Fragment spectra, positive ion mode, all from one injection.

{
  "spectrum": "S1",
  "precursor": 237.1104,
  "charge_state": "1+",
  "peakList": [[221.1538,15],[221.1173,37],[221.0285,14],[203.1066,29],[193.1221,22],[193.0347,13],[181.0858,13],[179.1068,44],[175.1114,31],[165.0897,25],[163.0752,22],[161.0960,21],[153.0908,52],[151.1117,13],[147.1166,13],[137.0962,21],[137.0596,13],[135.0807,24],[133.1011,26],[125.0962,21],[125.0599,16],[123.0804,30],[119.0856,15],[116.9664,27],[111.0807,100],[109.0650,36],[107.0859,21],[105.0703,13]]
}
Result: Low-mass fragments fit 147.1166 C11H15+, 137.0962 C9H13O+, 133.1011 C10H13+, 125.0962 C8H13O+, 125.0599 C7H9O2+, 119.0856 C9H11+, 111.0807 C7H11O+, 109.0650 C7H9O+, 107.0859 C8H11+. Elutes at 2.2 min.

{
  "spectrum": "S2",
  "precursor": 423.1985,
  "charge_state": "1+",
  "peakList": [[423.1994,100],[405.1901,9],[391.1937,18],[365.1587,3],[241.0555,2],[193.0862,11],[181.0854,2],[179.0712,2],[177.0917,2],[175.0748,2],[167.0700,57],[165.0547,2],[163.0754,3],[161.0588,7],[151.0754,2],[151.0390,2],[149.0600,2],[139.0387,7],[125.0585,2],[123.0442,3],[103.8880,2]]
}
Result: Low-mass fragments fit 123.0442 C7H7O2+. Elutes at 2.2 min.

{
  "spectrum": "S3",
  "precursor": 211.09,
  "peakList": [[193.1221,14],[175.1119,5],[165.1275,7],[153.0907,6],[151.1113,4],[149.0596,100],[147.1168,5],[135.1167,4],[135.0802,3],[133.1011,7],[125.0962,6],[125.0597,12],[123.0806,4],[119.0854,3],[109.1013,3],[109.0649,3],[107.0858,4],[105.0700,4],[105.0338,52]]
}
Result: Low-mass fragments fit 147.1168 C11H15+, 133.1011 C10H13+, 125.0962 C8H13O+. Elutes at 2.2 min.

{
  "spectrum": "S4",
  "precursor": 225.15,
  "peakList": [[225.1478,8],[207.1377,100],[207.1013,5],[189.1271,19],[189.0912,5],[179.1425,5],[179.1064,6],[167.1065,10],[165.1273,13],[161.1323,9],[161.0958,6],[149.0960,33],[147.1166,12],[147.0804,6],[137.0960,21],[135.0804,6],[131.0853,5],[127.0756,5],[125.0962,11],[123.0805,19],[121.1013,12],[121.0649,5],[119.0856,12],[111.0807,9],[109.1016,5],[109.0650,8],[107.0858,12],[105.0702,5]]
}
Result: Low-mass fragments fit 161.1323 C12H17+, 147.1166 C11H15+, 127.0756 C7H11O2+, 125.0962 C8H13O+, 123.0805 C8H11O+, 121.0649 C8H9O+, 119.0856 C9H11+, 111.0807 C7H11O+, 109.0650 C7H9O+, 107.0858 C8H11+, 105.0702 C8H9+. Elutes at 2.2 min.

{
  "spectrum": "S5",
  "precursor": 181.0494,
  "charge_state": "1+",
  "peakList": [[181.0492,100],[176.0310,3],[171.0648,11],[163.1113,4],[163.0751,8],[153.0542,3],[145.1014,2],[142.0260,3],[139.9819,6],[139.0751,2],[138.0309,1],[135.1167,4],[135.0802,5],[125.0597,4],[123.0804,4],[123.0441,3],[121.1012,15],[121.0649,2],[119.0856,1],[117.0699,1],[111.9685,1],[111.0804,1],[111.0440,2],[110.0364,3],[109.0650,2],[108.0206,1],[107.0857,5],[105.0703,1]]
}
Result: Low-mass fragments fit 125.0597 C7H9O2+, 123.0441 C7H7O2+, 121.0649 C8H9O+, 109.0650 C7H9O+, 105.0703 C8H9+. Elutes at 2.2 min.

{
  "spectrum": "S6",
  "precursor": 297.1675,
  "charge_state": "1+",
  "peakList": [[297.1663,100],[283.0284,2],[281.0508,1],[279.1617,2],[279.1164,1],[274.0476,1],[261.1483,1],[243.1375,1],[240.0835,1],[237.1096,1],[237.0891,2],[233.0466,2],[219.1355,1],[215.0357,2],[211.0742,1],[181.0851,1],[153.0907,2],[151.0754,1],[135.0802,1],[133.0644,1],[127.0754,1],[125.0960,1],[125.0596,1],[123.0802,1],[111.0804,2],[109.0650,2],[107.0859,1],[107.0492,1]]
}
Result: Low-mass fragments fit 107.0859 C8H11+. Elutes at 2.2 min.

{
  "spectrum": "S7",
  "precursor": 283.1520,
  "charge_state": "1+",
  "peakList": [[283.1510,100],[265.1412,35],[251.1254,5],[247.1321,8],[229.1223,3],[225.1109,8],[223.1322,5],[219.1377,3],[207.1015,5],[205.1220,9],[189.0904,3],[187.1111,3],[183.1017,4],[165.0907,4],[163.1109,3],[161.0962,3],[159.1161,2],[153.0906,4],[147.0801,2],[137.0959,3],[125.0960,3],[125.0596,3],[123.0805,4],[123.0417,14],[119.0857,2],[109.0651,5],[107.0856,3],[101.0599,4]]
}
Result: Low-mass fragments fit 159.1161 C12H15+, 119.0857 C9H11+, 107.0856 C8H11+, 101.0599 C5H9O2+. Elutes at 2.3 min.

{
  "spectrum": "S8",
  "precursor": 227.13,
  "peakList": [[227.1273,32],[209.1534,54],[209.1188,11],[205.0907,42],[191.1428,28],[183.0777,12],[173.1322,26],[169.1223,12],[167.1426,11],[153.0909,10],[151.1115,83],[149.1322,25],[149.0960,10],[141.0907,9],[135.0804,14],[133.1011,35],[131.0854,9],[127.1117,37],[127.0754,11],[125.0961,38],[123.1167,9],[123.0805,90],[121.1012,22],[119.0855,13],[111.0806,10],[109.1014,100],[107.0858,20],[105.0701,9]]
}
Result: Low-mass fragments fit 173.1322 C13H17+, 149.1322 C11H17+, 133.1011 C10H13+, 123.1167 C9H15+, 119.0855 C9H11+, 109.1014 C8H13+, 107.0858 C8H11+, 105.0701 C8H9+. Elutes at 2.3 min.

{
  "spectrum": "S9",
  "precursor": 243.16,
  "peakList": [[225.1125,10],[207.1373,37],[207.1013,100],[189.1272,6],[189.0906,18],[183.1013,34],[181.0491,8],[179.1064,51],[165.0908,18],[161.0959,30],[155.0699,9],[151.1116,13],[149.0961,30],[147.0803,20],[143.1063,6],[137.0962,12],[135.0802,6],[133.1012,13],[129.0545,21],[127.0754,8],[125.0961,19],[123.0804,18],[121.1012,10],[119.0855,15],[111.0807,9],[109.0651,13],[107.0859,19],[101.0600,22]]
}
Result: Low-mass fragments fit 137.0962 C9H13O+, 127.0754 C7H11O2+, 111.0807 C7H11O+, 109.0651 C7H9O+, 107.0859 C8H11+, 101.0600 C5H9O2+. Elutes at 2.3 min.

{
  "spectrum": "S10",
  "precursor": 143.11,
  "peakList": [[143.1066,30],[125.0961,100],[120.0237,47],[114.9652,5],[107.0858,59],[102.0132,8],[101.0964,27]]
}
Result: Unassigned. Elutes at 2.3 min.

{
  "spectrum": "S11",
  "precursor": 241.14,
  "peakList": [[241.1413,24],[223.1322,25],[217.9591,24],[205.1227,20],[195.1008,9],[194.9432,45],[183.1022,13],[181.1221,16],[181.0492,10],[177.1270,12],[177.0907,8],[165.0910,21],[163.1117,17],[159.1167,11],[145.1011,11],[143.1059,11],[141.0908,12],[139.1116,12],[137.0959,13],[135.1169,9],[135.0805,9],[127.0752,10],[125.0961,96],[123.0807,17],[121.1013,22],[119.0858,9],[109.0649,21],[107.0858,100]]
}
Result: No annotation. Elutes at 2.3 min.

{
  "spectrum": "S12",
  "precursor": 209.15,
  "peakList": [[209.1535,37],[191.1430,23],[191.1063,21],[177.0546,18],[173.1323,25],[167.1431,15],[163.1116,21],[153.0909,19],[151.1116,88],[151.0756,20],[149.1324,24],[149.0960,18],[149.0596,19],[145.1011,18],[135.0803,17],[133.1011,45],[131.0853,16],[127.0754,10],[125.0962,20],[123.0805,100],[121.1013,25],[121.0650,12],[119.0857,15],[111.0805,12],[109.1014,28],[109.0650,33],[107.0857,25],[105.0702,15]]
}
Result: Unknown. Elutes at 2.3 min.

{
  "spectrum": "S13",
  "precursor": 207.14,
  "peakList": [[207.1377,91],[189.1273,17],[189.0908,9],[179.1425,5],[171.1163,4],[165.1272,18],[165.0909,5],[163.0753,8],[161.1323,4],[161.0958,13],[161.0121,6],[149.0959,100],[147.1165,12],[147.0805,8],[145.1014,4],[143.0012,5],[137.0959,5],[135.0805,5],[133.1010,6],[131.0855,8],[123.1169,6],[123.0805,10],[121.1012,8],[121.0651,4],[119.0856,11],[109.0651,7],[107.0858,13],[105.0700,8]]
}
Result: Low-mass fragments fit 123.1169 C9H15+, 119.0856 C9H11+, 109.0651 C7H9O+, 107.0858 C8H11+, 105.0700 C8H9+. Elutes at 2.3 min.

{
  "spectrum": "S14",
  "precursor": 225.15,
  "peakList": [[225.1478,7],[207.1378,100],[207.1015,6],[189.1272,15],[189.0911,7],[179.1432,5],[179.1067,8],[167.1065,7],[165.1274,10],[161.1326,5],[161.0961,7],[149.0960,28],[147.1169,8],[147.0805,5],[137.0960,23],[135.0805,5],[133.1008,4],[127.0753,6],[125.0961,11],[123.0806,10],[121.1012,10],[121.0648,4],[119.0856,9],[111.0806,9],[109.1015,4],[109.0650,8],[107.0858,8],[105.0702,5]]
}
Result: Low-mass fragments fit 161.1326 C12H17+, 147.1169 C11H15+, 125.0961 C8H13O+, 123.0806 C8H11O+, 119.0856 C9H11+, 111.0806 C7H11O+, 109.0650 C7H9O+, 107.0858 C8H11+. Elutes at 2.3 min.

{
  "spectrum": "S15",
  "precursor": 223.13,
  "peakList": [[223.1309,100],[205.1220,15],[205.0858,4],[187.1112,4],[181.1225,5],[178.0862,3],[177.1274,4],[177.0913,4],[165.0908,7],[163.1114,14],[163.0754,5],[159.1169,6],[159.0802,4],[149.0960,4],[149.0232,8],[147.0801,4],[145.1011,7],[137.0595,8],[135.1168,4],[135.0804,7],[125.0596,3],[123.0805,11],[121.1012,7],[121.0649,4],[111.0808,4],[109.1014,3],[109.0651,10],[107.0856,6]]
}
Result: Low-mass fragments fit 111.0808 C7H11O+, 109.1014 C8H13+. Elutes at 2.3 min.

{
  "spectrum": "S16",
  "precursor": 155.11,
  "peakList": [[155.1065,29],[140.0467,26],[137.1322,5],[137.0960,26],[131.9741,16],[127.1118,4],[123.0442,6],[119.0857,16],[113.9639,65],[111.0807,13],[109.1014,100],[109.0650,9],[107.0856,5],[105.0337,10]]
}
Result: No annotation. Elutes at 2.4 min.

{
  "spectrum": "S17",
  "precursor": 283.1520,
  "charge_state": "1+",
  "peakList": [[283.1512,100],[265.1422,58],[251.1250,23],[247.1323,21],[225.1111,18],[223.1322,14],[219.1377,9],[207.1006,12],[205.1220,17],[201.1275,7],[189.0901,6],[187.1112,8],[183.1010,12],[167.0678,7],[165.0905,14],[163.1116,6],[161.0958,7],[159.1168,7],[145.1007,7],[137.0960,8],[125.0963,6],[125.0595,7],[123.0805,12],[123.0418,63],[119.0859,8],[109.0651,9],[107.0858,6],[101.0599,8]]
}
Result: Low-mass fragments fit 159.1168 C12H15+, 145.1007 C11H13+, 125.0963 C8H13O+, 123.0805 C8H11O+, 119.0859 C9H11+, 107.0858 C8H11+, 101.0599 C5H9O2+. Elutes at 2.4 min.

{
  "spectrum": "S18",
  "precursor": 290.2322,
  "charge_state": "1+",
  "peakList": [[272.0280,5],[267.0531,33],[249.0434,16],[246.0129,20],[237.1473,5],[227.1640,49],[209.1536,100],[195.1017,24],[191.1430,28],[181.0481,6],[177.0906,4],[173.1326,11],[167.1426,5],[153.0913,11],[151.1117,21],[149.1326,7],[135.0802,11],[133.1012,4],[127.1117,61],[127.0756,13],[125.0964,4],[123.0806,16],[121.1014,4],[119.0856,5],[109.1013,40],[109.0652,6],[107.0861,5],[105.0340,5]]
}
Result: No annotation. Elutes at 2.4 min.

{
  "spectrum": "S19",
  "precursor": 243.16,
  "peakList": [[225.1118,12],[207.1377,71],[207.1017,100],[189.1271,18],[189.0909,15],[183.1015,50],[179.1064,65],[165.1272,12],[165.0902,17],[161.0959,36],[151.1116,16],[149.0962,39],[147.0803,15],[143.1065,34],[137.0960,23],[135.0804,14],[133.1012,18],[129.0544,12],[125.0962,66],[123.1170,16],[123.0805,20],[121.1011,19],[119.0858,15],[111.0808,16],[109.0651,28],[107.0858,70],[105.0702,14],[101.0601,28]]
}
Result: Low-mass fragments fit 125.0962 C8H13O+, 123.1170 C9H15+, 111.0808 C7H11O+, 109.0651 C7H9O+, 107.0858 C8H11+, 101.0601 C5H9O2+. Elutes at 2.4 min.

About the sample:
Listed for the study as a whole: Homo sapiens, Felis catus
Instrument: qExactive
Method: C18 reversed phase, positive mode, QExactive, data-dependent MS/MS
Extract: 70% methanol swab extract
Dataset: Fermentation Festival Samples GNPS
Keywords: Fermentation
